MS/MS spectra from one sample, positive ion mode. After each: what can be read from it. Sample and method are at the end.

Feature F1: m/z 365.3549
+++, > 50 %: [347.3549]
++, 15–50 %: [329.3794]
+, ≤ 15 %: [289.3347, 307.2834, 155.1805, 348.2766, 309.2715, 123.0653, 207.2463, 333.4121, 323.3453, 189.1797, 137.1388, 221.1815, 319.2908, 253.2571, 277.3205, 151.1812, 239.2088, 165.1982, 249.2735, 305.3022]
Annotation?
Losses from the precursor: HCl to 329.3794. By mass alone: 155.1805 C11H23+. No formula scored well. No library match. RT 33.3 min.

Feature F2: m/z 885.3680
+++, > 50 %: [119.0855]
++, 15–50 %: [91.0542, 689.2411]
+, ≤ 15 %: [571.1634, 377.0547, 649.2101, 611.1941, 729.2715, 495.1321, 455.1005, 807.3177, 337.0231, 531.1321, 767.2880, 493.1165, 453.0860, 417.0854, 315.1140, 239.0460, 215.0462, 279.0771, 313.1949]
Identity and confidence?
[M+H]+ of C53H58O8P2; best candidate, uncertain: CC(C)(c1ccccc1)c1ccc(OP2(=O)OCC3(CO2)COP(=O)(Oc2ccc(C(C)(C)c4ccccc4)cc2C(C)(C)c2ccccc2)OC3)c(C(C)(C)c2ccccc2)c1. RT 33.5 min.
Peak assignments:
- m/z 91.0542 C7H7+
- m/z 119.0855 C9H11+
- m/z 729.2715 C41H47O8P2+
- m/z 807.3177 C47H53O8P2+ (C6H6 lost)
Ranked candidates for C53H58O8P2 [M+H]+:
- CC(C)(c1ccccc1)c1ccc(OP2(=O)OCC3(CO2)COP(=O)(Oc2ccc(C(C)(C)c4ccccc4)cc2C(C)(C)c2ccccc2)OC3)c(C(C)(C)c2ccccc2)c1, p=0.58
- something else, p=0.42

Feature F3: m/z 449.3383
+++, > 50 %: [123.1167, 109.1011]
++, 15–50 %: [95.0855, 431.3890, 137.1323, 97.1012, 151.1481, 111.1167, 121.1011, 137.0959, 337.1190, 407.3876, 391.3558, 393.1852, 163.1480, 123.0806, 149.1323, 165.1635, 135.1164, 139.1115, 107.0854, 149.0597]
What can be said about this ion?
By mass alone: 165.1635 C12H21+, 163.1480 C12H19+, 151.1481 C11H19+, 149.1323 C11H17+, 137.1323 C10H17+, 135.1164 C10H15+, 123.1167 C9H15+, 121.1011 C9H13+, 111.1167 C8H15+, 109.1011 C8H13+, 107.0854 C8H11+, 97.1012 C7H13+, 95.0855 C7H11+. No formula scored well. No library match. RT 33.5 min.

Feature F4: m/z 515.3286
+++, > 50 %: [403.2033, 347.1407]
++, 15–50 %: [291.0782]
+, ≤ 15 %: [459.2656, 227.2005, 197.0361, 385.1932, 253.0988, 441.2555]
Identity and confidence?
Likely formula C31H47O4P ([M+H]+, ion C31H48O4P+). RT 33.6 min.
Peak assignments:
- m/z 197.0361 C9H10O3P+
- m/z 291.0782 C15H16O4P+
- m/z 347.1407 C19H24O4P+
- m/z 403.2033 C23H32O4P+
- m/z 459.2656 C27H40O4P+ (C4H8 lost)

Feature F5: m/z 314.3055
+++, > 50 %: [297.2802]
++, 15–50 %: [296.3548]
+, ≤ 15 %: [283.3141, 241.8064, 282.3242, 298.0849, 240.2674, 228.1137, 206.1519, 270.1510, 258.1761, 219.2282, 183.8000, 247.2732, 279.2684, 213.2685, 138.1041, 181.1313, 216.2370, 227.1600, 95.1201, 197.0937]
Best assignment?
Best ion formula, uncertain: C19H40NO2+. RT 33.7 min.
Peak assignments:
- m/z 297.2802 C19H37O2+ (NH3 lost)

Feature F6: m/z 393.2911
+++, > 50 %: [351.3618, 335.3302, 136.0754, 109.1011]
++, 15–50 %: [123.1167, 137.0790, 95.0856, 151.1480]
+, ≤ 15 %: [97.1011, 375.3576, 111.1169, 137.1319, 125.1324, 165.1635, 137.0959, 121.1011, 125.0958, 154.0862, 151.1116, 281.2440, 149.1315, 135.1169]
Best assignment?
By mass alone: 165.1635 C12H21+, 151.1480 C11H19+, 137.1319 C10H17+, 135.1169 C10H15+, 125.1324 C9H17+, 123.1167 C9H15+, 121.1011 C9H13+, 111.1169 C8H15+, 109.1011 C8H13+, 97.1011 C7H13+, 95.0856 C7H11+. No formula scored well. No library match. RT 34.4 min.

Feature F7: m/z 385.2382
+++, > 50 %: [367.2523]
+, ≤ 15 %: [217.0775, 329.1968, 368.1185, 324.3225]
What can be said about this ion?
Ion formula C24H33O4+; adduct and structure open. A better scan would help confirm this. Some main peaks are unassigned, so the spectrum may be mixed. RT 35.0 min.

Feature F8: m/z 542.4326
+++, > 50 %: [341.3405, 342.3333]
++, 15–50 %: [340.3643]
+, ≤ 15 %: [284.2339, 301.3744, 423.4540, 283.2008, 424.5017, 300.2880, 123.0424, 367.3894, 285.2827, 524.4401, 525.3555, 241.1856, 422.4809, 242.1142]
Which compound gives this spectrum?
Best ion formula, uncertain: C31H58NO6+. What was isolated is the M+2 isotope of that ion. RT 35.4 min.

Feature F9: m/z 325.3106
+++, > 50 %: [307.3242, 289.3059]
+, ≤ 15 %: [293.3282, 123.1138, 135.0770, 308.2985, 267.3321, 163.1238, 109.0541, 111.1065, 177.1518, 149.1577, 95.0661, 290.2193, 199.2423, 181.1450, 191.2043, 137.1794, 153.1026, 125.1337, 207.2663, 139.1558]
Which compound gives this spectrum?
Ion formula C21H41O2+; adduct and structure open. A better scan would help confirm this. RT 35.8 min.

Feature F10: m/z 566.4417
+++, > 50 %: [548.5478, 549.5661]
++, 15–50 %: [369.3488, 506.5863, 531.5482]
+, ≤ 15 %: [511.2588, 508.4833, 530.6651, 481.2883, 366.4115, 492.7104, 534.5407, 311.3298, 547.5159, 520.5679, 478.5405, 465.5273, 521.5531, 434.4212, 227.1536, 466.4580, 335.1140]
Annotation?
Best ion formula, uncertain: C33H60NO6+. Some main peaks are unassigned, so the spectrum may be mixed. RT 36.6 min.

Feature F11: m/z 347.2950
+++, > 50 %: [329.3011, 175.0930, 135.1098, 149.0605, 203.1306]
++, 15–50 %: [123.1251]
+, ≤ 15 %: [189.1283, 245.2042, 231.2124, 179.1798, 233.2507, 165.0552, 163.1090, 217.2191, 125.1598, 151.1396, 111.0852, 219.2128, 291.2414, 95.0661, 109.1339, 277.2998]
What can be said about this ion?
Ion formula C23H39O2+; adduct and structure open. A better scan would help confirm this. Some main peaks are unassigned, so the spectrum may be mixed. RT 36.9 min.

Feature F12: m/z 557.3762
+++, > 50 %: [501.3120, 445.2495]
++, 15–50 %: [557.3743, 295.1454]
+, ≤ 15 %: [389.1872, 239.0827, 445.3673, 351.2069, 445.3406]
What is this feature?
Losses from the precursor: C4H8 to 501.3120. Formula candidates: C34H54O4P+ (score 0.14, explains 100%). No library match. RT 37.2 min.

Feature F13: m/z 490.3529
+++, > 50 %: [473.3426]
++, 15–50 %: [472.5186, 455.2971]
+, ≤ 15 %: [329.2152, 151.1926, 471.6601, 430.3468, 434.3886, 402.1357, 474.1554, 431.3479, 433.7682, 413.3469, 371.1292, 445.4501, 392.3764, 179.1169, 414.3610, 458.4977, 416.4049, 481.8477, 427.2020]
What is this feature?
Best ion formula, uncertain: C29H48NO5+. Some main peaks are unassigned, so the spectrum may be mixed. RT 37.4 min.

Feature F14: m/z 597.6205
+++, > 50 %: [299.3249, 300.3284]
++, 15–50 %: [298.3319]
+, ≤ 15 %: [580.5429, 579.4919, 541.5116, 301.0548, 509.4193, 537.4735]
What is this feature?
Best ion formula, uncertain: C38H79N2O2+. What was isolated is the M+2 isotope of that ion. RT 37.4 min.

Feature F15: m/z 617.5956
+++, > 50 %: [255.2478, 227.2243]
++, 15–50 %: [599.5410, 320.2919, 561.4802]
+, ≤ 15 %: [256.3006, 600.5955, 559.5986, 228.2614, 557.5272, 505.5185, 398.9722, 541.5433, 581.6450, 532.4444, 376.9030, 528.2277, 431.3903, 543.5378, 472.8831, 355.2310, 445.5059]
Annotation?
Best ion formula, uncertain: C38H78N2NaO2+. Another ion of the same compound would help confirm this. RT 37.5 min.

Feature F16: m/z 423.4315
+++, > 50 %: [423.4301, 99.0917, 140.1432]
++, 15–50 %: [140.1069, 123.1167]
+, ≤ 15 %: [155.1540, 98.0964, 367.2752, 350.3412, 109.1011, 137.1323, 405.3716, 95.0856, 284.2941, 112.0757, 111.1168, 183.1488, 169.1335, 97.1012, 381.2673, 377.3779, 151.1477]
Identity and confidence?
Likely formula C27H54N2O ([M+H]+, ion C27H55N2O+). RT 37.8 min.
Peak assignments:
- m/z 95.0856 C7H11+
- m/z 98.0964 C6H12N+
- m/z 99.0917 C5H11N2+
- m/z 109.1011 C8H13+
- m/z 112.0757 C6H10NO+
- m/z 123.1167 C9H15+
- m/z 137.1323 C10H17+
- m/z 140.1069 C8H14NO+
- m/z 140.1432 C9H18N+
- m/z 155.1540 C9H19N2+
- m/z 284.2941 C18H38NO+
- m/z 350.3412 C23H44NO+ (C4H11N lost)
- m/z 423.4301 C27H55N2O+ (precursor)
Ranked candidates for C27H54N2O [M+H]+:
- N-(2,2,6,6-tetramethylpiperidin-4-yl)octadecanamide, CCCCCCCCCCCCCCCCCC(=O)NC1CC(C)(C)NC(C)(C)C1, p=0.38
- something else, p=0.62

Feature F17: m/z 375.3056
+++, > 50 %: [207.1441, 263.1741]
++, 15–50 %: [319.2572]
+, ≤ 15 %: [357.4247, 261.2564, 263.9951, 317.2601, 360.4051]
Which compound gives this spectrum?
Best ion formula, uncertain: C28H39+. A better scan would help confirm this. Some main peaks are unassigned, so the spectrum may be mixed. RT 38.2 min.

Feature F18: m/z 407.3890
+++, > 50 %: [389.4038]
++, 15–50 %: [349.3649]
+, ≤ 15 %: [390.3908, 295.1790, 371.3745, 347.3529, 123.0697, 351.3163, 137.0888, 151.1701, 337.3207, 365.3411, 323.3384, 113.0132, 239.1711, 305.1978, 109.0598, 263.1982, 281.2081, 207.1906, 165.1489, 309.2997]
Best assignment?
Ion formula C27H51O2+; adduct and structure open. A better scan would help confirm this. Some main peaks are unassigned, so the spectrum may be mixed. RT 38.4 min.

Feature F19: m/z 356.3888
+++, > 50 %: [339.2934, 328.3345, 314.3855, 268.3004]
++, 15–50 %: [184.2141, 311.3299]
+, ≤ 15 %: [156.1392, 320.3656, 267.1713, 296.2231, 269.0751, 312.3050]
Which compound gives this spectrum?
Losses from the precursor: C2H7N to 311.3299. By mass alone: 156.1392 C9H18NO+. No formula scored well. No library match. RT 38.7 min.

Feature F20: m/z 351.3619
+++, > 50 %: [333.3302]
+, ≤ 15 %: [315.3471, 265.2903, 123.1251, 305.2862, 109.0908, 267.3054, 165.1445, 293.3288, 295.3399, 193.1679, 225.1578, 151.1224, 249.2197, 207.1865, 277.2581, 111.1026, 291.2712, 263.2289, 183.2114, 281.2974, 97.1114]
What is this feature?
Best ion formula, uncertain: C24H47O+. A better scan would help confirm this. Some main peaks are unassigned, so the spectrum may be mixed. RT 38.9 min.

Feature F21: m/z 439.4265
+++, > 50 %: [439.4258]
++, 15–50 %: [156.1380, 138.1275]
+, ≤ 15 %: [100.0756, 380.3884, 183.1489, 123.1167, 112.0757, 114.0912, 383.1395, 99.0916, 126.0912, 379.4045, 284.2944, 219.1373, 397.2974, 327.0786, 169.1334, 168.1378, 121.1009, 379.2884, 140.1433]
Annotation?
By mass alone: 138.1275 C9H16N+, 123.1167 C9H15+, 121.1009 C9H13+, 99.0916 C5H11N2+. Formula candidates: C27H55N2O2+ (score 0.16, explains 86%). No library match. RT 38.9 min.

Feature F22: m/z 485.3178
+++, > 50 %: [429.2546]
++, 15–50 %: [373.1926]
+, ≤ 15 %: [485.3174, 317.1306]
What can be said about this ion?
Best ion formula, uncertain: C30H46O3P+. Class: Benzene and substituted derivatives. RT 38.9 min.
Peak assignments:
- m/z 373.1926 C22H30O3P+
- m/z 429.2546 C26H38O3P+ (C4H8 lost)
- m/z 485.3174 C30H46O3P+ (precursor)

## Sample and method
Species: Homo sapiens
Mass spectrometer: LTQ Orbitrap Velos
Sample: material: primary lung fibroblasts; method: lipidomics LC-MS/MS, HSST3 column, positive mode; time: 36 h; treatment: mock infection (control)
Title: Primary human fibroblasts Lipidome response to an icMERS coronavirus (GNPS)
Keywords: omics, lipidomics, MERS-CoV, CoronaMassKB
